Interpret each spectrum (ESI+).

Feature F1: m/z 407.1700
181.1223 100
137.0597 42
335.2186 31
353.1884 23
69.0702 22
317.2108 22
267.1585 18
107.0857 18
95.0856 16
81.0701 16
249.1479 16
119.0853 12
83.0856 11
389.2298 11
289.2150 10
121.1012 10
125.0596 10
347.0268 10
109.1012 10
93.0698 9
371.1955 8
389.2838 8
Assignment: Low-mass fragments fit 121.1012 C9H13+, 119.0853 C9H11+, 109.1012 C8H13+, 107.0857 C8H11+, 95.0856 C7H11+, 93.0698 C7H9+, 83.0856 C6H11+, 81.0701 C6H9+, 69.0702 C5H9+. Formula: undetermined. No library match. Eluted at 4.1 min.

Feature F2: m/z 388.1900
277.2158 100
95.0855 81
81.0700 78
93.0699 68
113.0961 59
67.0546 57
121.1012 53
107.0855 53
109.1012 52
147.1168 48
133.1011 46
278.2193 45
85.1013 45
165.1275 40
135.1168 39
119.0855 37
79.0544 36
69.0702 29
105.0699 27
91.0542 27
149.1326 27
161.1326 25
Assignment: Low-mass fragments fit 165.1275 C11H17O+, 161.1326 C12H17+, 149.1326 C11H17+, 147.1168 C11H15+, 135.1168 C10H15+, 133.1011 C10H13+, 121.1012 C9H13+, 119.0855 C9H11+, 113.0961 C7H13O+, 109.1012 C8H13+, 107.0855 C8H11+, 105.0699 C8H9+, 95.0855 C7H11+, 93.0699 C7H9+, 91.0542 C7H7+, 85.1013 C6H13+, 81.0700 C6H9+, 79.0544 C6H7+, 69.0702 C5H9+, 67.0546 C5H7+. Formula candidates: C17H30N3O5S+ (score 0.15, explains 100%). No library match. Eluted at 4.1 min.

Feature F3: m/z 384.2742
277.2157 100 C18H29O2+ loss of C3H9NO3
349.2350 69
95.0855 64 C7H11+
81.0700 59 C6H9+
121.1011 51 C9H13+
113.0960 50 C7H13O+
93.0699 49 C7H9+
313.1921 49
85.1012 47 C6H13+
107.0855 40 C8H11+
67.0545 40 C5H7+
147.1168 38 C11H15+
165.1274 36 C11H17O+
109.1012 32 C8H13+
147.0803 30 C10H11O+
69.0702 29 C5H9+
135.1168 29 C10H15+
133.1011 28 C10H13+
79.0544 25 C6H7+
119.0855 23 C9H11+
105.0699 22 C8H9+
231.0650 21
Assignment: Best ion formula, uncertain: C21H38NO5+. Eluted at 4.2 min.

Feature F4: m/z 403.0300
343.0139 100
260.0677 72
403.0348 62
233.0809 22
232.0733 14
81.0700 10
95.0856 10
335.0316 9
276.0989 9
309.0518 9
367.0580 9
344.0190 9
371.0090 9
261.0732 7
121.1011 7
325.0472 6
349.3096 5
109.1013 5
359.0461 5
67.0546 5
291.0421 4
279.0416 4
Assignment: Low-mass fragments fit 121.1011 C9H13+, 109.1013 C8H13+, 95.0856 C7H11+, 81.0700 C6H9+, 67.0546 C5H7+. Formula: undetermined. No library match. Eluted at 4.2 min.

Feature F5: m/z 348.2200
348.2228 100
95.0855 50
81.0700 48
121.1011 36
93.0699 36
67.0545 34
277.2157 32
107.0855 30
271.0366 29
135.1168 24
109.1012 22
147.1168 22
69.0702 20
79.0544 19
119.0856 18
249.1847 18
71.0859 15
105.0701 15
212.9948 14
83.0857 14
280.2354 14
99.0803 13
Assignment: Low-mass fragments fit 147.1168 C11H15+, 135.1168 C10H15+, 121.1011 C9H13+, 119.0856 C9H11+, 109.1012 C8H13+, 107.0855 C8H11+, 105.0701 C8H9+, 95.0855 C7H11+, 93.0699 C7H9+, 83.0857 C6H11+, 81.0700 C6H9+, 79.0544 C6H7+, 71.0859 C5H11+, 69.0702 C5H9+, 67.0545 C5H7+. Formula candidates: C17H34NO4S+ (score 0.33, explains 81%). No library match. Eluted at 4.2 min.

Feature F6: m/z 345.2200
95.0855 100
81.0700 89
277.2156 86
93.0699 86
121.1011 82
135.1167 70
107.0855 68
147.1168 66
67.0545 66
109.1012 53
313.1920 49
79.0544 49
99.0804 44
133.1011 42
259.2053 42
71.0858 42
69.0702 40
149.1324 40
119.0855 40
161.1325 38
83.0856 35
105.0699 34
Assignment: Low-mass fragments fit 161.1325 C12H17+, 149.1324 C11H17+, 147.1168 C11H15+, 135.1167 C10H15+, 133.1011 C10H13+, 121.1011 C9H13+, 119.0855 C9H11+, 109.1012 C8H13+, 107.0855 C8H11+, 105.0699 C8H9+, 95.0855 C7H11+, 93.0699 C7H9+, 83.0856 C6H11+, 81.0700 C6H9+, 79.0544 C6H7+, 71.0858 C5H11+, 69.0702 C5H9+, 67.0545 C5H7+. Formula: undetermined. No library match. Eluted at 4.2 min.

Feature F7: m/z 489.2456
489.2450 100 precursor
389.2285 54 C21H34NaO5+ loss of C4H4O3
95.0852 32 C7H11+
69.0702 30 C5H9+
93.0697 27 C7H9+
83.0857 24 C6H11+
121.0053 23
81.0701 22 C6H9+
67.0546 20 C5H7+
121.1012 19 C9H13+
109.1014 16 C8H13+
366.9446 16
119.0858 14 C9H11+
80.9481 10
149.1330 10 C11H17+
135.1171 9 C10H15+
59.0608 9
107.0857 9 C8H11+
97.1013 9 C7H13+
99.0441 8 C5H7O2+
93.0102 8
71.0859 8 C5H11+
Assignment: Best ion formula, uncertain: C25H38NaO8+. Eluted at 4.2 min.

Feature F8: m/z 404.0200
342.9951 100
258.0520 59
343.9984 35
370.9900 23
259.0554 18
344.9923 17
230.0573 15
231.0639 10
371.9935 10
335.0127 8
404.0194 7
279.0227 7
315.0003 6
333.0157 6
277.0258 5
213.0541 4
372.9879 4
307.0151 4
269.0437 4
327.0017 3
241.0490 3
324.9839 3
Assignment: Best ion formula, uncertain: C18H12Cl2N3O4+. Eluted at 4.3 min.

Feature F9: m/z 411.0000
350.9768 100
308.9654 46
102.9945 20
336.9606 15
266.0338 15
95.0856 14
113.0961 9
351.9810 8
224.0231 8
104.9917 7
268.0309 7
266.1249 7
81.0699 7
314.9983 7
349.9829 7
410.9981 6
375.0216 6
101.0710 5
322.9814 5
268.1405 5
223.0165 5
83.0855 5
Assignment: Low-mass fragments fit 113.0961 C7H13O+, 101.0710 C4H9N2O+, 95.0856 C7H11+, 81.0699 C6H9+. Formula: undetermined. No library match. Eluted at 4.3 min.

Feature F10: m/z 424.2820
389.2453 100 C27H33O2+ loss of H2O + NH3
81.0700 53 C6H9+
95.0855 53 C7H11+
67.0545 36 C5H7+
261.2210 32 C18H29O+ loss of C9H9NO2
109.1012 30 C8H13+
243.2106 22 C18H27+ loss of C9H11NO3
121.1011 21 C9H13+
135.1168 21 C10H15+
69.0702 21 C5H9+
93.0699 20 C7H9+
107.0855 18 C8H11+
279.2312 18 C18H31O2+ loss of C9H7NO
123.1168 18 C9H15+
149.1325 15 C11H17+
173.1324 12 C13H17+
163.1481 11 C12H19+
83.0856 11 C6H11+
147.1168 10 C11H15+
137.1324 10 C10H17+
159.1168 10 C12H15+
161.1326 10 C12H17+
Assignment: Best ion formula, uncertain: C27H38NO3+. This ion alone may not settle the call. Eluted at 4.3 min.

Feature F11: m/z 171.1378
89.0710 100
69.0702 71 C5H9+ loss of C5H10O2
72.0446 66
171.1374 49 precursor
71.0859 45 C5H11+ loss of C5H8O2
99.0803 39 C6H11O+ loss of C4H8O
100.1121 35
55.0548 29 C4H7+ loss of C6H12O2
130.0613 28
83.0857 25 C6H11+ loss of C4H8O2
139.1117 23 C9H15O+ loss of CH4O
88.9525 23
148.9766 14
97.1011 13 C7H13+ loss of C3H6O2
97.0647 12 C6H9O+ loss of C4H10O
93.0698 11 C7H9+ loss of C3H10O2
83.0492 9 C5H7O+ loss of C5H12O
106.9632 9
79.0544 9 C6H7+ loss of C4H12O2
95.0854 9 C7H11+ loss of C3H8O2
81.0698 8 C6H9+ loss of C4H10O2
67.0545 5 C5H7+ loss of C5H12O2
Assignment: Likely formula C10H18O2 ([M+H]+, ion C10H19O2+). Eluted at 4.3 min.

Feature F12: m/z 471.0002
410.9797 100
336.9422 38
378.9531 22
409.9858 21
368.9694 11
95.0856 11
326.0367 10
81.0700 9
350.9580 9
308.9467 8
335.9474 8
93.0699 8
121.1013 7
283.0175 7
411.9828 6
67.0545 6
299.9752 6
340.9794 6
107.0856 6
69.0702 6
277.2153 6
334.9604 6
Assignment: Mass differences fit C2H4O2 to 410.9797. Low-mass fragments fit 121.1013 C9H13+, 107.0856 C8H11+, 95.0856 C7H11+, 93.0699 C7H9+, 81.0700 C6H9+, 69.0702 C5H9+, 67.0545 C5H7+. Formula: undetermined. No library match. Eluted at 4.4 min.

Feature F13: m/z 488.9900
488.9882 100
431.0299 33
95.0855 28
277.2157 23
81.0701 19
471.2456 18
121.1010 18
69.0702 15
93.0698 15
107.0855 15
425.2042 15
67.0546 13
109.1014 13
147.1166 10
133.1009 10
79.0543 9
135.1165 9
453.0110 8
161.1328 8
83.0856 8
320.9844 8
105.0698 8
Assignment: Low-mass fragments fit 161.1328 C12H17+, 147.1166 C11H15+, 135.1165 C10H15+, 133.1009 C10H13+, 121.1010 C9H13+, 109.1014 C8H13+, 107.0855 C8H11+, 105.0698 C8H9+, 95.0855 C7H11+, 93.0698 C7H9+, 83.0856 C6H11+, 81.0701 C6H9+, 79.0543 C6H7+, 69.0702 C5H9+, 67.0546 C5H7+. Formula: undetermined. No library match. Eluted at 4.4 min.

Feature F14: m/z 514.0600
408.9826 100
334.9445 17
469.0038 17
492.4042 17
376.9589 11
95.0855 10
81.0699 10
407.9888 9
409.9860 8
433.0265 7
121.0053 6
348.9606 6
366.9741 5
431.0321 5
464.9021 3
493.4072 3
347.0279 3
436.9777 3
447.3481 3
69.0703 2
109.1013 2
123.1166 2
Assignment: Mass differences fit C2H7N to 469.0038. Low-mass fragments fit 95.0855 C7H11+, 81.0699 C6H9+. Formula: undetermined. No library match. Eluted at 4.4 min.

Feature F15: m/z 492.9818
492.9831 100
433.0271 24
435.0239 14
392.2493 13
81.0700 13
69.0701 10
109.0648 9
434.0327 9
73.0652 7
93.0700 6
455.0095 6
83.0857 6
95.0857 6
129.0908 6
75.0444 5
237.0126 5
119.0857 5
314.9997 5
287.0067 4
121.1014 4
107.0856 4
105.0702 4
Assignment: Low-mass fragments fit 121.1014 C9H13+, 119.0857 C9H11+, 109.0648 C7H9O+, 107.0856 C8H11+, 105.0702 C8H9+, 95.0857 C7H11+, 93.0700 C7H9+, 83.0857 C6H11+, 81.0700 C6H9+, 75.0444 C3H7O2+, 73.0652 C4H9O+, 69.0701 C5H9+. Formula: undetermined. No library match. Eluted at 4.4 min.

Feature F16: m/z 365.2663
365.2689 100 precursor
95.0855 16 C7H11+
277.1406 12
81.0701 10 C6H9+
347.2583 10 C22H35O3+ loss of H2O
93.0699 8 C7H9+
69.0703 8 C5H9+
107.0856 8 C8H11+
301.1192 7
303.1158 7
67.0546 7 C5H7+
119.0854 6 C9H11+
117.0699 6 C9H9+
79.0543 6 C6H7+
109.1012 6 C8H13+
169.1009 6 C13H13+ loss of C9H24O4
135.1168 6 C10H15+
105.0699 6 C8H9+
121.1015 5 C9H13+
91.0543 5 C7H7+
133.1015 5 C10H13+
302.1228 5
Assignment: Best ion formula, uncertain: C22H37O4+. Eluted at 4.5 min.

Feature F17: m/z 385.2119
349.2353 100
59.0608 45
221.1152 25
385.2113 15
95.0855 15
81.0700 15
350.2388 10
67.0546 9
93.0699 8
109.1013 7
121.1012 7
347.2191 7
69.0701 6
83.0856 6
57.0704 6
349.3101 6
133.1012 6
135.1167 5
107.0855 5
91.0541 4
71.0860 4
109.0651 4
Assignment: Mass differences fit HCl to 349.2353. Low-mass fragments fit 135.1167 C10H15+, 133.1012 C10H13+, 121.1012 C9H13+, 109.1013 C8H13+, 95.0855 C7H11+, 93.0699 C7H9+, 83.0856 C6H11+, 81.0700 C6H9+, 69.0701 C5H9+, 67.0546 C5H7+, 59.0608 C2H7N2+, 57.0704 C4H9+. Formula: undetermined. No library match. Eluted at 4.5 min.

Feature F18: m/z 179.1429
73.0287 100
179.1423 67 precursor
56.9652 62
95.0856 62 C7H11+ loss of C5H8O
81.0701 57 C6H9+ loss of C6H10O
119.0854 52 C9H11+ loss of C3H8O
79.0545 44 C6H7+ loss of C6H12O
91.0544 40 C7H7+ loss of C5H12O
161.1327 37 C12H17+ loss of H2O
116.0019 37
97.9913 35
133.1014 28 C10H13+ loss of C2H6O
67.0547 27 C5H7+ loss of C7H12O
113.9639 24
105.0700 24 C8H9+ loss of C4H10O
119.0494 22
93.0700 21 C7H9+ loss of C5H10O
83.0492 20 C5H7O+ loss of C7H12
83.0858 11 C6H11+ loss of C6H8O
107.0855 10 C8H11+ loss of C4H8O
97.0650 10 C6H9O+ loss of C6H10
155.9749 8
Assignment: Ion formula C12H19O+; adduct and structure open. Eluted at 4.5 min.

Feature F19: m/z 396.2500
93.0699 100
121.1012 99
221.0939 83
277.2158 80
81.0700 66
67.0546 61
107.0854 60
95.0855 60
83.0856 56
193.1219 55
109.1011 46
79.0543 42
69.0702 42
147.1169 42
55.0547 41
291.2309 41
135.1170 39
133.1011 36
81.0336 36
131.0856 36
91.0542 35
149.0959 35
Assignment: Low-mass fragments fit 147.1169 C11H15+, 135.1170 C10H15+, 133.1011 C10H13+, 131.0856 C10H11+, 121.1012 C9H13+, 109.1011 C8H13+, 107.0854 C8H11+, 95.0855 C7H11+, 93.0699 C7H9+, 91.0542 C7H7+, 83.0856 C6H11+, 81.0700 C6H9+, 81.0336 C5H5O+, 79.0543 C6H7+, 69.0702 C5H9+, 67.0546 C5H7+, 55.0547 C4H7+. Formula candidates: C18H39NO6P+ (score 0.37, explains 100%). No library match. Eluted at 4.5 min.

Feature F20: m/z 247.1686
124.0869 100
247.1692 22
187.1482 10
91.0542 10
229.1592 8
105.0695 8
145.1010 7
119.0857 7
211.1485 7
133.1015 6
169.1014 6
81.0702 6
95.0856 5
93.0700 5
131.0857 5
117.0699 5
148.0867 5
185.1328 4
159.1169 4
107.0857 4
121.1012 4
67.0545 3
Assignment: Best ion formula, uncertain: C16H23O2+. Eluted at 4.5 min.

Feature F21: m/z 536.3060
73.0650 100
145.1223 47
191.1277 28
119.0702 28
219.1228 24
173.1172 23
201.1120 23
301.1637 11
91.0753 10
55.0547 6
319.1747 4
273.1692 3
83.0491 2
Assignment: Formula candidates: C25H46NO11+ (score 0.88, explains 92%). Top candidate: [M+NH4]+ of C25H42O11. Under C25H46NO11+: assigned ions: 301.1637 C15H25O6+, 219.1228 C10H19O5+, 201.1120 C10H17O4+, 191.1277 C9H19O4+, 173.1172 C9H17O3+, 145.1223 C8H17O2+, 119.0702 C5H11O3+, 91.0753 C4H11O2+, 73.0650 C4H9O+, 55.0547 C4H7+. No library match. Eluted at 4.5 min.

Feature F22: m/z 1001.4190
281.0990 100 C12H18NaO6+
195.0628 66 C8H12NaO4+
367.1361 38 C16H24NaO8+
69.0337 30 C4H5O+
295.1147 30 C13H20NaO6+
209.0783 26 C9H14NaO4+
381.1508 24 C17H26NaO8+
541.2620 9
213.0742 9 C8H14NaO5+
453.1726 9 C20H30NaO10+
299.1098 8 C12H20NaO7+
155.0705 8 C8H11O3+
441.2148 8
467.1894 8
385.1495 7 C18H25O9+
621.4229 7 C32H61O11+
938.7598 7
222.8336 6
205.8371 6
221.7894 5
80.0119 5
Assignment: Best ion formula, uncertain: C45H70NaO23+. Eluted at 4.5 min.

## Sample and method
Source given for the study: environmental samples
Acquired on: Q Exactive
Preparation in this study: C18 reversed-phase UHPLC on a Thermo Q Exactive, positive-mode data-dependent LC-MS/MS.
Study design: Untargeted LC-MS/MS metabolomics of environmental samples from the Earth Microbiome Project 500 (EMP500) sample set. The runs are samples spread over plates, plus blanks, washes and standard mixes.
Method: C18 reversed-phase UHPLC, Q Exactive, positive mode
Title: EMP 500 Metabolomics
Keywords: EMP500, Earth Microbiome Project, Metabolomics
